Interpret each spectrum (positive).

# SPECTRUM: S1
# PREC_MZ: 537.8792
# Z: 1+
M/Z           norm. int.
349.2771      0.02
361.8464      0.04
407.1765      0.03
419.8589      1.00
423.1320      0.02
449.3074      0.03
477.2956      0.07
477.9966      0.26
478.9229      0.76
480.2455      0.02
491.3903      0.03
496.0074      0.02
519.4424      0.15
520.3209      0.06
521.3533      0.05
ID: Likely inorganic or metal-containing ion. A better scan would help confirm this. Estimated probability 0.78. Observed at 6.2 min.

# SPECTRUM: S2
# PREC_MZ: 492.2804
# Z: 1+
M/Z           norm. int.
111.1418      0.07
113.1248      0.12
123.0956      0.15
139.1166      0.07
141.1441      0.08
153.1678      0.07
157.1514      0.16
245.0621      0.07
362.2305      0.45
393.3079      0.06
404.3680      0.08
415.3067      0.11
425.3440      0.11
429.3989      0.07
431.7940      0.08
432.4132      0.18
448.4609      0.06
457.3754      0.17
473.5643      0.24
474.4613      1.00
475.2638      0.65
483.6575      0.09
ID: The ion is C23H42NO10+. A better scan would help confirm this. Observed at 6.2 min.

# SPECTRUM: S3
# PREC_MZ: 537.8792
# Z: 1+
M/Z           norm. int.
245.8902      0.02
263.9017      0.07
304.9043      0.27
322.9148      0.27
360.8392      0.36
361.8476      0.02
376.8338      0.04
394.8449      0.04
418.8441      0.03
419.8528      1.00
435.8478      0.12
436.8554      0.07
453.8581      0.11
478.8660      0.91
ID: Likely inorganic or metal-containing ion. Estimated probability 0.80. Observed at 6.1 min.

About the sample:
MS platform: LTQ Velos ETD
Sample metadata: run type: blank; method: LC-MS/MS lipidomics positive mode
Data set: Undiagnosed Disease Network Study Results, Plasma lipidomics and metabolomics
Keywords: metabolomics, lipidomics, rare disease, undiagnosed diseases, plasma
Repository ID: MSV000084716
